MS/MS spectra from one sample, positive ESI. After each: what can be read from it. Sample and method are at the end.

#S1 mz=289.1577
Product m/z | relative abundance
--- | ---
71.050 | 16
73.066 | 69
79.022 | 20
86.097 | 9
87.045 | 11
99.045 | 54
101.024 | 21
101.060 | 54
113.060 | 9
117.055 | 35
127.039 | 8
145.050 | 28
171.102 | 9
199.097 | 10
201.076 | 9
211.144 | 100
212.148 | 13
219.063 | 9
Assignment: Tentative formulas, best first: C13H25N2O3S+ 0.54. If right, neutral C13H24N2O3S, [M+H]+. Fragments with one fitting formula: 117.055 C5H9O3+, 101.060 C5H9O2+, 101.024 C4H5O3+, 99.045 C5H7O2+, 73.066 C4H9O+. It comes off at 225 s.

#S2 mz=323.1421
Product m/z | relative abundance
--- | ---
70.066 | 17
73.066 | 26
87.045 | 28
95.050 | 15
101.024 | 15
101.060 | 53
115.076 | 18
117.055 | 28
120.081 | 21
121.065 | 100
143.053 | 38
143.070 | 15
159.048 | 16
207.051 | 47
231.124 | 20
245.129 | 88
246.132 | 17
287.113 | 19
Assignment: Tentative formulas, best first: C16H23N2O3S+ 0.51. If right, neutral C16H22N2O3S, [M+H]+. Assuming C16H23N2O3S+: assigned ions: 245.129 C14H17N2O2+, 143.053 C7H11OS+, 121.065 C8H9O+, 101.060 C5H9O2+. It comes off at 226 s.

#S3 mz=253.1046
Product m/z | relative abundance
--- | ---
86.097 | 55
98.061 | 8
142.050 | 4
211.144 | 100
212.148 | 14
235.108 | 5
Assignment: No annotation. It comes off at 227 s.

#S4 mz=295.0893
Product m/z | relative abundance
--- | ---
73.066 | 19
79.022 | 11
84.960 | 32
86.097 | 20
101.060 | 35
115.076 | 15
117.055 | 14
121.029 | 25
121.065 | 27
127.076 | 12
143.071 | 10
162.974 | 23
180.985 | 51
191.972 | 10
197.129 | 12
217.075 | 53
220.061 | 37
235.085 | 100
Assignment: Fragments with one fitting formula: 117.055 C5H9O3+, 115.076 C6H11O2+, 101.060 C5H9O2+, 86.097 C5H12N+, 73.066 C4H9O+. It comes off at 231 s.

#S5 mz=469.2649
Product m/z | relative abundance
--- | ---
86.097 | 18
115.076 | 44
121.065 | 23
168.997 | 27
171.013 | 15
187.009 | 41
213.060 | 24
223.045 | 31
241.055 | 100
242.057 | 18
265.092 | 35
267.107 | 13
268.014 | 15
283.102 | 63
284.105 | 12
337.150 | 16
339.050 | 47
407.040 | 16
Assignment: Fragments with one fitting formula: 121.065 C8H9O+, 115.076 C6H11O2+, 86.097 C5H12N+. It comes off at 231 s.

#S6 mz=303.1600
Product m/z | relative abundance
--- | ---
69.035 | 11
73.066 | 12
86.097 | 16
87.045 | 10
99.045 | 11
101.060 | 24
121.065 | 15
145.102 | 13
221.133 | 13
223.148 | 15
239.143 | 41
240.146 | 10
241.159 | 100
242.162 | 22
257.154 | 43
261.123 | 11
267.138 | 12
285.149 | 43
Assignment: Fragments with one fitting formula: 145.102 C11H13+, 121.065 C8H9O+, 101.060 C5H9O2+, 99.045 C5H7O2+, 86.097 C5H12N+. It comes off at 234 s.

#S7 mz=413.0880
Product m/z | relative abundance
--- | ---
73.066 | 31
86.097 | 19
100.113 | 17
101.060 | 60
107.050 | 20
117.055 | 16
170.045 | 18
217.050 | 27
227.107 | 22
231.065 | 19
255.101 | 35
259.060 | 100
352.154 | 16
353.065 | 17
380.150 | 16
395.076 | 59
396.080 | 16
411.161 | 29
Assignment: Fragments with one fitting formula: 107.050 C7H7O+, 101.060 C5H9O2+, 100.113 C6H14N+, 86.097 C5H12N+, 73.066 C4H9O+. It comes off at 235 s.

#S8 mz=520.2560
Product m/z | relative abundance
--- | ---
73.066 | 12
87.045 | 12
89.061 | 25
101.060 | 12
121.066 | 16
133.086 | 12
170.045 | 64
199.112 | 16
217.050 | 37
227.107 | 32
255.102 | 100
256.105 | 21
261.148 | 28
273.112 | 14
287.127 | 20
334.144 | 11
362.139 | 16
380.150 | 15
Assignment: Fragments with one fitting formula: 121.066 C8H9O+, 101.060 C5H9O2+, 89.061 C4H9O2+, 87.045 C4H7O2+, 73.066 C4H9O+. It comes off at 235 s.

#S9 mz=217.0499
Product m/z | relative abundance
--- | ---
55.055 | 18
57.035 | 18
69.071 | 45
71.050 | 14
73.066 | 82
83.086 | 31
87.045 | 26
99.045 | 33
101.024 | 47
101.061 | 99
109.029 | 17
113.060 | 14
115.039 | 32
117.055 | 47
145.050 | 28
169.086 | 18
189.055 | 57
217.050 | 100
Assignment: Precursor loses CO to 189.055. Fragments with one fitting formula: 109.029 C6H5O2+, 101.024 C4H5O3+, 99.045 C5H7O2+, 87.045 C4H7O2+, 73.066 C4H9O+. It comes off at 240 s.

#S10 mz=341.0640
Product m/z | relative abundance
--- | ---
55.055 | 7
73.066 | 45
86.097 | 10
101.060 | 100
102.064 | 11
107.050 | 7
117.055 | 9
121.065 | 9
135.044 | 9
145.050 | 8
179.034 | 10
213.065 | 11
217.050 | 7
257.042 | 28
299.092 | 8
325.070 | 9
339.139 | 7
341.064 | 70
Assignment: Tentative formulas, best first: C10H17N2O9S+ 0.37. Fragments with one fitting formula: 121.065 C8H9O+, 117.055 C5H9O3+, 101.060 C5H9O2+, 86.097 C5H12N+, 73.066 C4H9O+. It comes off at 240 s.

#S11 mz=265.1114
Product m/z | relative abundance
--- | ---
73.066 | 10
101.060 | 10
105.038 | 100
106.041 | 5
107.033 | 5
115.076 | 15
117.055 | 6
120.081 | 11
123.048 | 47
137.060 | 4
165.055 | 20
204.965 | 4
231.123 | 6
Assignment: Tentative formulas, best first: C11H21O5S+ 0.12. Fragments with one fitting formula: 120.081 C8H10N+, 117.055 C5H9O3+, 115.076 C6H11O2+, 101.060 C5H9O2+, 73.066 C4H9O+. It comes off at 241 s.

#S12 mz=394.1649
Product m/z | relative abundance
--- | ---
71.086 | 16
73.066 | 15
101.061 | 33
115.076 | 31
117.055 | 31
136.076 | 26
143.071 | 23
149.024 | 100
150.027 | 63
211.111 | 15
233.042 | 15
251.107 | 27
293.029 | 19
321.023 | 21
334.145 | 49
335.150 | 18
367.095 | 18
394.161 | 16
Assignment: Precursor loses C2H4O2 to 334.145. Fragments with one fitting formula: 143.071 C7H11O3+, 136.076 C8H10NO+, 117.055 C5H9O3+, 115.076 C6H11O2+, 101.061 C5H9O2+. It comes off at 244 s.

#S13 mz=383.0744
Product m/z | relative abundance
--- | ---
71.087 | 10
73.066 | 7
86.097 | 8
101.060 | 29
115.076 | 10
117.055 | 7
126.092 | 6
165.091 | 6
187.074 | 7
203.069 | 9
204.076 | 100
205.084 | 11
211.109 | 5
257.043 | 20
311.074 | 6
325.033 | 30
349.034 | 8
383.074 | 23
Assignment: The ion is C18H16NaO8+. Another ion of the same compound would help confirm this. It comes off at 246 s.

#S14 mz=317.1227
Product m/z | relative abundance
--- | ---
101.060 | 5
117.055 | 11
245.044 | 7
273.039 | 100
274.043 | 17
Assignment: Ion formula probably C14H21O8+. Another ion of the same compound would help confirm this. Some main peaks are unassigned, so the spectrum may be mixed. It comes off at 246 s.

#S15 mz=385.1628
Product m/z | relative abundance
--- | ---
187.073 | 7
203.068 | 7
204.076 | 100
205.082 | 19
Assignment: Ion formula probably C20H26NaO6+. (p = 0.81). It comes off at 248 s.

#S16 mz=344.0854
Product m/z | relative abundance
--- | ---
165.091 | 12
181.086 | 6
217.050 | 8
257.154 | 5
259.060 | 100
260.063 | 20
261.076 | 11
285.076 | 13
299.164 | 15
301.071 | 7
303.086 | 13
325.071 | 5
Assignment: Tentative formulas, best first: C17H15FN3O2S+ 0.68. If right, neutral C17H14FN3O2S, [M+H]+. It comes off at 248 s.

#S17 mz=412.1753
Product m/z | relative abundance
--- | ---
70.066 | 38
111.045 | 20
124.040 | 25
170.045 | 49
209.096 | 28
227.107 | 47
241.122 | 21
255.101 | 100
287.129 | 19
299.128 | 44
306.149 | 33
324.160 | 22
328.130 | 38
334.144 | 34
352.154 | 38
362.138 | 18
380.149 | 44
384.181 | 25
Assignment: Likely metal adduct ion. (p = 0.51). It comes off at 253 s.

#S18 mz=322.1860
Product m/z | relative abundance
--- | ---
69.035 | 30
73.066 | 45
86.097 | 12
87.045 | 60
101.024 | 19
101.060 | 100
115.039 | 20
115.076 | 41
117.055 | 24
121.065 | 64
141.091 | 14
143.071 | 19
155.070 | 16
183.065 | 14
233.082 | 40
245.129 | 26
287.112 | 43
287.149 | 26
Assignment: Ion formula probably C14H28NO7+. This spectrum alone may not be enough to confirm it. (p = 0.75). It comes off at 253 s.

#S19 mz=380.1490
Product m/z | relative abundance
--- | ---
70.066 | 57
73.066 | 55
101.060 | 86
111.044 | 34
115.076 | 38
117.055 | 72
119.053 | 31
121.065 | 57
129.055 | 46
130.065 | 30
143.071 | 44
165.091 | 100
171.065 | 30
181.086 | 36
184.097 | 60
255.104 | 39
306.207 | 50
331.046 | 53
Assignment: Ion formula probably C22H22NO5+. (p = 0.58). It comes off at 254 s.

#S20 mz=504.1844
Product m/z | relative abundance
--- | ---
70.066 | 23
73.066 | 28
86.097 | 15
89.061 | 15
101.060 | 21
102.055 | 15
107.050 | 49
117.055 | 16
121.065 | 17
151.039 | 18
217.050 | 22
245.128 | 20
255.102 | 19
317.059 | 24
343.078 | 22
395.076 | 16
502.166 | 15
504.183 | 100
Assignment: Fragments with one fitting formula: 117.055 C5H9O3+, 107.050 C7H7O+, 101.060 C5H9O2+, 73.066 C4H9O+, 70.066 C4H8N+. It comes off at 254 s.

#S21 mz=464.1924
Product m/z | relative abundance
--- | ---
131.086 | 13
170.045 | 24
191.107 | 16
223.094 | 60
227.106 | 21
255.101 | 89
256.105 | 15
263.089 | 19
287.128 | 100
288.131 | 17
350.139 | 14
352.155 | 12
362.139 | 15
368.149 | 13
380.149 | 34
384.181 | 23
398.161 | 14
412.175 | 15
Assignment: Fragments with one fitting formula: 131.086 C10H11+. It comes off at 256 s.

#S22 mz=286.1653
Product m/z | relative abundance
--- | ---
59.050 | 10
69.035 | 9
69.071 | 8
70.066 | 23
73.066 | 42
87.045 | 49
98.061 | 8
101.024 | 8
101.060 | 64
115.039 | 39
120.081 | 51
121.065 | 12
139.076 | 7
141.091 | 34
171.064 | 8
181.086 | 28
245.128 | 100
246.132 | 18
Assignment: Fragments with one fitting formula: 120.081 C8H10N+, 115.039 C5H7O3+, 101.060 C5H9O2+, 87.045 C4H7O2+, 73.066 C4H9O+. It comes off at 256 s.

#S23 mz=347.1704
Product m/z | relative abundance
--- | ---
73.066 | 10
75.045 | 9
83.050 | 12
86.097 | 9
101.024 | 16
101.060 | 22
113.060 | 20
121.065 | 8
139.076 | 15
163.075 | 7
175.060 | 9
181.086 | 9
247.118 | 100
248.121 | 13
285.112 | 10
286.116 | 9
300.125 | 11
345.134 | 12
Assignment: Tentative formulas, best first: C16H27O8+ 0.63. If right, neutral C16H26O8, [M+H]+. Assuming C16H27O8+: fragments: 247.118 C11H19O6+, 101.060 C5H9O2+. It comes off at 256 s.

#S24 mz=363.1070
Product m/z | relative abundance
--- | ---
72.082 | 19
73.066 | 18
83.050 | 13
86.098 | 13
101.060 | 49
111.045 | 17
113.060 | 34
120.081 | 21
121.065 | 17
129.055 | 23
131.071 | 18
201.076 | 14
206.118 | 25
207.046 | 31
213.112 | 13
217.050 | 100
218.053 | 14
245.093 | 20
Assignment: Precursor loses C6H10O4 to 217.050. Fragments with one fitting formula: 131.071 C6H11O3+, 129.055 C6H9O3+, 120.081 C8H10N+, 113.060 C6H9O2+, 101.060 C5H9O2+. It comes off at 257 s.

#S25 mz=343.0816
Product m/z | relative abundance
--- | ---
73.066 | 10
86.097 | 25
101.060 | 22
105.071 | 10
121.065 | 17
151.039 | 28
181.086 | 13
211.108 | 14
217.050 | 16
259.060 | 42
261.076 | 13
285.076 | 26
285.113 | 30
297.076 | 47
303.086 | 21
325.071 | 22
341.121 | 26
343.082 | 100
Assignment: Precursor loses CH2O2 to 297.076. Fragments with one fitting formula: 121.065 C8H9O+, 105.071 C8H9+, 101.060 C5H9O2+, 86.097 C5H12N+, 73.066 C4H9O+. It comes off at 259 s.

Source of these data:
Species: Fusarium fujikuroi
Acquired on: Q Exactive
Run details: material: culture extract; medium: low-nitrogen ICI medium (6 mM NH4NO3); treatment: unconditioned medium control
Data set: Fusarium
Accession: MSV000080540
